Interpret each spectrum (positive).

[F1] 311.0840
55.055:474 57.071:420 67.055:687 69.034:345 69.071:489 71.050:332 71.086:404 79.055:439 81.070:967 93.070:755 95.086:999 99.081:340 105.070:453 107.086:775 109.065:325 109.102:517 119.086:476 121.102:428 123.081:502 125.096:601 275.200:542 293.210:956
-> Fragments with one fitting formula: 119.086 C9H11+, 109.102 C8H13+, 107.086 C8H11+, 105.070 C8H9+, 95.086 C7H11+, 93.070 C7H9+, 81.070 C6H9+, 79.055 C6H7+, 71.086 C5H11+, 71.050 C4H7O+, 69.071 C5H9+, 69.034 C4H5O+, 67.055 C5H7+, 57.071 C4H9+, 55.055 C4H7+. RT 393 s.

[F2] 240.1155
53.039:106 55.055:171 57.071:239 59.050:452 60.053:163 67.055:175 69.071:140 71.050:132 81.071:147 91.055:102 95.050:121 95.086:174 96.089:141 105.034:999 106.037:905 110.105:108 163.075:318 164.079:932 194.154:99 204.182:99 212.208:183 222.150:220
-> Best ion formula, uncertain: C13H19ClNO+. This scan alone may not settle the call. Confidence 0.82. RT 393 s.
Peaks:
105.034: C7H5O+
95.086: C7H11+
95.050: C6H7O+
91.055: C7H7+
81.071: C6H9+
71.050: C4H7O+
69.071: C5H9+
67.055: C5H7+
59.050: C3H7O+
57.071: C4H9+
55.055: C4H7+
53.039: C4H5+

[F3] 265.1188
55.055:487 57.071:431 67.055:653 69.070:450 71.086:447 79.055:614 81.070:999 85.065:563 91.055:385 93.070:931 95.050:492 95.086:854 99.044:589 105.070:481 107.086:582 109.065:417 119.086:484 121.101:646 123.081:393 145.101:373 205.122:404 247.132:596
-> Composition C13H17N2O4+; not identified further. This scan alone may not settle the call. Confidence 0.93. RT 393 s.
Peaks:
145.101: C11H13+
123.081: C8H11O+
121.101: C9H13+
119.086: C9H11+
109.065: C7H9O+
107.086: C8H11+
105.070: C8H9+
99.044: C5H7O2+
95.086: C7H11+
95.050: C6H7O+
93.070: C7H9+
91.055: C7H7+
85.065: C5H9O+
81.070: C6H9+
79.055: C6H7+
71.086: C5H11+
69.070: C5H9+
67.055: C5H7+
57.071: C4H9+
55.055: C4H7+

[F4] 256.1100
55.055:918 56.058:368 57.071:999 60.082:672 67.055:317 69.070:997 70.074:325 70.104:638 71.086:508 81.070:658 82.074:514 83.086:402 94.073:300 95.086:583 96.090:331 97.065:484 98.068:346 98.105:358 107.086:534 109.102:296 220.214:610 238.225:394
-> Best ion formula, uncertain: C13H19ClNO2+. This scan alone may not settle the call. Confidence 0.75. RT 393 s.
Peaks:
109.102: C8H13+
107.086: C8H11+
97.065: C6H9O+
95.086: C7H11+
83.086: C6H11+
81.070: C6H9+
71.086: C5H11+
69.070: C5H9+
67.055: C5H7+
60.082: C3H10N+
57.071: C4H9+
55.055: C4H7+

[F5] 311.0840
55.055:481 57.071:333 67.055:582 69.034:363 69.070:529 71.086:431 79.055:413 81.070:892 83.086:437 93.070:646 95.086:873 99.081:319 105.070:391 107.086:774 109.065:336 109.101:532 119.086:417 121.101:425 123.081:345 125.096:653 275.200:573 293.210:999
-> Fragments with one fitting formula: 119.086 C9H11+, 109.101 C8H13+, 107.086 C8H11+, 105.070 C8H9+, 95.086 C7H11+, 93.070 C7H9+, 83.086 C6H11+, 81.070 C6H9+, 79.055 C6H7+, 71.086 C5H11+, 69.070 C5H9+, 69.034 C4H5O+, 67.055 C5H7+, 57.071 C4H9+, 55.055 C4H7+. RT 393 s.

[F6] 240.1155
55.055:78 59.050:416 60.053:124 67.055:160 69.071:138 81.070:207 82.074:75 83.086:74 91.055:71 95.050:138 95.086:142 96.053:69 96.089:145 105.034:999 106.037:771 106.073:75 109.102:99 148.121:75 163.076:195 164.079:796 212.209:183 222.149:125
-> C13H19ClNO+; most likely C13H18ClNO as [M+H]+. No structure assigned. This scan alone may not settle the call. Confidence 0.78. RT 393 s.
Peaks:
109.102: C8H13+
105.034: C7H5O+
95.086: C7H11+
95.050: C6H7O+
91.055: C7H7+
83.086: C6H11+
81.070: C6H9+
69.071: C5H9+
67.055: C5H7+
59.050: C3H7O+
55.055: C4H7+

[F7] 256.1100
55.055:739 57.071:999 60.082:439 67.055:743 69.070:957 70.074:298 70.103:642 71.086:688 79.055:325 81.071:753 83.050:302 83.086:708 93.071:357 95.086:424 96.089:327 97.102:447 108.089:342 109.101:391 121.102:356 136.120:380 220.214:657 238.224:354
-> Best ion formula, uncertain: C13H19ClNO2+. This scan alone may not settle the call. Confidence 0.79. RT 394 s.
Peaks:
121.102: C9H13+
109.101: C8H13+
97.102: C7H13+
95.086: C7H11+
93.071: C7H9+
83.086: C6H11+
83.050: C5H7O+
81.071: C6H9+
79.055: C6H7+
71.086: C5H11+
69.070: C5H9+
67.055: C5H7+
60.082: C3H10N+
57.071: C4H9+
55.055: C4H7+

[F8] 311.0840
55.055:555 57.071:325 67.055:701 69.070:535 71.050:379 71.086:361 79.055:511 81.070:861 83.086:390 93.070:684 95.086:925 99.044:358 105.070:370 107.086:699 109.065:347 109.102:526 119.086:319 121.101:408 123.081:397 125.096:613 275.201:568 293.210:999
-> Fragments with one fitting formula: 119.086 C9H11+, 109.102 C8H13+, 107.086 C8H11+, 105.070 C8H9+, 95.086 C7H11+, 93.070 C7H9+, 83.086 C6H11+, 81.070 C6H9+, 79.055 C6H7+, 71.086 C5H11+, 71.050 C4H7O+, 69.070 C5H9+, 67.055 C5H7+, 57.071 C4H9+, 55.055 C4H7+. RT 394 s.

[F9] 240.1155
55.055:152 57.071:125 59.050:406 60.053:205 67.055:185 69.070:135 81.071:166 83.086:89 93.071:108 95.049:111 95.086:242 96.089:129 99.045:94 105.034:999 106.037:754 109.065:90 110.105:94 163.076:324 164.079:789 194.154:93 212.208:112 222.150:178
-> Best ion formula, uncertain: C13H19ClNO+. This scan alone may not settle the call. Confidence 0.83. RT 394 s.
Peaks:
109.065: C7H9O+
105.034: C7H5O+
95.086: C7H11+
95.049: C6H7O+
93.071: C7H9+
83.086: C6H11+
81.071: C6H9+
69.070: C5H9+
67.055: C5H7+
59.050: C3H7O+
57.071: C4H9+
55.055: C4H7+

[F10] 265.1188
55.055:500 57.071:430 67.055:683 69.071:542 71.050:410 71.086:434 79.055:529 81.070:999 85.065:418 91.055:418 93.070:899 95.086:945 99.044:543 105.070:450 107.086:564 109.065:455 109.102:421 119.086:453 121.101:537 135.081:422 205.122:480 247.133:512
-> Composition C13H17N2O4+; not identified further. This scan alone may not settle the call. Confidence 0.93. RT 394 s.
Peaks:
135.081: C9H11O+
121.101: C9H13+
119.086: C9H11+
109.102: C8H13+
109.065: C7H9O+
107.086: C8H11+
105.070: C8H9+
99.044: C5H7O2+
95.086: C7H11+
93.070: C7H9+
91.055: C7H7+
85.065: C5H9O+
81.070: C6H9+
79.055: C6H7+
71.086: C5H11+
71.050: C4H7O+
69.071: C5H9+
67.055: C5H7+
57.071: C4H9+
55.055: C4H7+

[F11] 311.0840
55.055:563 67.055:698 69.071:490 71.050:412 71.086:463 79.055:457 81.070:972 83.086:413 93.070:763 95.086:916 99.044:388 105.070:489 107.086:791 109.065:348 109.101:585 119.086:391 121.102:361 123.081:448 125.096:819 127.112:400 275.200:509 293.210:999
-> Fragments with one fitting formula: 119.086 C9H11+, 109.101 C8H13+, 107.086 C8H11+, 105.070 C8H9+, 95.086 C7H11+, 93.070 C7H9+, 83.086 C6H11+, 81.070 C6H9+, 79.055 C6H7+, 71.086 C5H11+, 71.050 C4H7O+, 69.071 C5H9+, 67.055 C5H7+, 55.055 C4H7+. RT 394 s.

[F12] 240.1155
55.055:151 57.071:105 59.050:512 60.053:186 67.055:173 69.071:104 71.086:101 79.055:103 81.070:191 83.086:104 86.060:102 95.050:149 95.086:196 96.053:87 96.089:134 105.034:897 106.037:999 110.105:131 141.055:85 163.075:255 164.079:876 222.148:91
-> C13H19ClNO+; most likely C13H18ClNO as [M+H]+. No structure assigned. This scan alone may not settle the call. Confidence 0.78. RT 395 s.
Peaks:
105.034: C7H5O+
95.086: C7H11+
95.050: C6H7O+
86.060: C4H8NO+
83.086: C6H11+
81.070: C6H9+
79.055: C6H7+
71.086: C5H11+
69.071: C5H9+
67.055: C5H7+
59.050: C3H7O+
57.071: C4H9+
55.055: C4H7+

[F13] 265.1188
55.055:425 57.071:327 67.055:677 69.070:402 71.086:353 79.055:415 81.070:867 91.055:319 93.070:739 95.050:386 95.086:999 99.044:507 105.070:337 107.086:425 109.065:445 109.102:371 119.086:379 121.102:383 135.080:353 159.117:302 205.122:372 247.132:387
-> Composition C13H17N2O4+; not identified further. This scan alone may not settle the call. Confidence 0.93. RT 395 s.
Peaks:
159.117: C12H15+
135.080: C9H11O+
121.102: C9H13+
119.086: C9H11+
109.102: C8H13+
109.065: C7H9O+
107.086: C8H11+
105.070: C8H9+
99.044: C5H7O2+
95.086: C7H11+
95.050: C6H7O+
93.070: C7H9+
91.055: C7H7+
81.070: C6H9+
79.055: C6H7+
71.086: C5H11+
69.070: C5H9+
67.055: C5H7+
57.071: C4H9+
55.055: C4H7+

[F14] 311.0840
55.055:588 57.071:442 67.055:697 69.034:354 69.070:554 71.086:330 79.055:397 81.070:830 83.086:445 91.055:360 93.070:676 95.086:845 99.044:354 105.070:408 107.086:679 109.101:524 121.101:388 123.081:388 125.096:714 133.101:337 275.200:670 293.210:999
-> Fragments with one fitting formula: 109.101 C8H13+, 107.086 C8H11+, 105.070 C8H9+, 95.086 C7H11+, 93.070 C7H9+, 91.055 C7H7+, 83.086 C6H11+, 81.070 C6H9+, 79.055 C6H7+, 71.086 C5H11+, 69.070 C5H9+, 69.034 C4H5O+, 67.055 C5H7+, 57.071 C4H9+, 55.055 C4H7+. Commonly read as 91.055 (benzyl or tropylium), though other structures fit. RT 395 s.

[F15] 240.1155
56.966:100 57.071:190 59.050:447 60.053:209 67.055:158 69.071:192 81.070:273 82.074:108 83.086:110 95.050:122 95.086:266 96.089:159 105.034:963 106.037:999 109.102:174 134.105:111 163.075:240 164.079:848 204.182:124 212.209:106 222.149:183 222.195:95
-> Best ion formula, uncertain: C13H19ClNO+. This scan alone may not settle the call. Confidence 0.83. RT 395 s.
Peaks:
109.102: C8H13+
105.034: C7H5O+
95.086: C7H11+
95.050: C6H7O+
83.086: C6H11+
81.070: C6H9+
69.071: C5H9+
67.055: C5H7+
59.050: C3H7O+
57.071: C4H9+

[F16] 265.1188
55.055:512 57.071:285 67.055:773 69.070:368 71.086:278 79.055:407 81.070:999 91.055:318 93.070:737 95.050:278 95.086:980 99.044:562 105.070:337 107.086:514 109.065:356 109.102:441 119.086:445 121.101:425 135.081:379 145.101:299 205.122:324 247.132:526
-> Composition C13H17N2O4+; not identified further. This scan alone may not settle the call. Confidence 0.93. RT 395 s.
Peaks:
145.101: C11H13+
135.081: C9H11O+
121.101: C9H13+
119.086: C9H11+
109.102: C8H13+
109.065: C7H9O+
107.086: C8H11+
105.070: C8H9+
99.044: C5H7O2+
95.086: C7H11+
95.050: C6H7O+
93.070: C7H9+
91.055: C7H7+
81.070: C6H9+
79.055: C6H7+
71.086: C5H11+
69.070: C5H9+
67.055: C5H7+
57.071: C4H9+
55.055: C4H7+

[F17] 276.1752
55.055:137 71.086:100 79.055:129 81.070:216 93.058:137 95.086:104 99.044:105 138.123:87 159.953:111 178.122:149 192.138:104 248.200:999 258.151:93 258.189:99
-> Best ion formula, uncertain: C20H22N+. This scan alone may not settle the call. RT 395 s.

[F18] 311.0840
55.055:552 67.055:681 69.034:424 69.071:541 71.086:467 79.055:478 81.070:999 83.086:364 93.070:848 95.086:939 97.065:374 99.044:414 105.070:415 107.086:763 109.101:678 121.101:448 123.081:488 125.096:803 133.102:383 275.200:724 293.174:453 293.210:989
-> Fragments with one fitting formula: 109.101 C8H13+, 107.086 C8H11+, 105.070 C8H9+, 95.086 C7H11+, 93.070 C7H9+, 83.086 C6H11+, 81.070 C6H9+, 79.055 C6H7+, 71.086 C5H11+, 69.071 C5H9+, 69.034 C4H5O+, 67.055 C5H7+, 55.055 C4H7+. RT 396 s.

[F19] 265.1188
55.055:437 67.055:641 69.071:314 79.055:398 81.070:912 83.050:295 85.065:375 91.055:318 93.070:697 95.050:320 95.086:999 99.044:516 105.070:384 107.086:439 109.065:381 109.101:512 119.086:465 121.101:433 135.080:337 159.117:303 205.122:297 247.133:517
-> Composition C13H17N2O4+; not identified further. This scan alone may not settle the call. Confidence 0.93. RT 396 s.
Peaks:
159.117: C12H15+
135.080: C9H11O+
121.101: C9H13+
119.086: C9H11+
109.101: C8H13+
109.065: C7H9O+
107.086: C8H11+
105.070: C8H9+
99.044: C5H7O2+
95.086: C7H11+
95.050: C6H7O+
93.070: C7H9+
91.055: C7H7+
85.065: C5H9O+
83.050: C5H7O+
81.070: C6H9+
79.055: C6H7+
69.071: C5H9+
67.055: C5H7+
55.055: C4H7+

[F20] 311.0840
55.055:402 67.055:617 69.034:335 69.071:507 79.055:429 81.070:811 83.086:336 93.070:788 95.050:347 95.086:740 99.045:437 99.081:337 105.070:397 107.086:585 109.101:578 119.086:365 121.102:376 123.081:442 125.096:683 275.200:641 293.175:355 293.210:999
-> Fragments with one fitting formula: 119.086 C9H11+, 109.101 C8H13+, 107.086 C8H11+, 105.070 C8H9+, 95.086 C7H11+, 93.070 C7H9+, 83.086 C6H11+, 81.070 C6H9+, 79.055 C6H7+, 69.071 C5H9+, 69.034 C4H5O+, 67.055 C5H7+, 55.055 C4H7+. RT 396 s.

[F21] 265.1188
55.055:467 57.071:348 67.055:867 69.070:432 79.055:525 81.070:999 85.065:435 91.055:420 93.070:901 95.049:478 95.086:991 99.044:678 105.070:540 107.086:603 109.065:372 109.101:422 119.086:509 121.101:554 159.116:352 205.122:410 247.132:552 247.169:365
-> Composition C13H17N2O4+; not identified further. This scan alone may not settle the call. Confidence 0.93. RT 397 s.
Peaks:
159.116: C12H15+
121.101: C9H13+
119.086: C9H11+
109.101: C8H13+
109.065: C7H9O+
107.086: C8H11+
105.070: C8H9+
99.044: C5H7O2+
95.086: C7H11+
95.049: C6H7O+
93.070: C7H9+
91.055: C7H7+
85.065: C5H9O+
81.070: C6H9+
79.055: C6H7+
69.070: C5H9+
67.055: C5H7+
57.071: C4H9+
55.055: C4H7+

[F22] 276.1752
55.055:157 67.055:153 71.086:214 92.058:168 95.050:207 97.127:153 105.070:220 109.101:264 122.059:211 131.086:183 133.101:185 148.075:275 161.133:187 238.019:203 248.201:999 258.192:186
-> Best ion formula, uncertain: C20H22N+. This scan alone may not settle the call. RT 397 s.

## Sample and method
Source given for the study: chemicals
Instrument: Q Exactive Plus
Sample metadata: setting: Metal surface; material: carnitine; dose: 10 uM; time: 10080 min
Project: Swabbing Project Massive Documents data
Keywords: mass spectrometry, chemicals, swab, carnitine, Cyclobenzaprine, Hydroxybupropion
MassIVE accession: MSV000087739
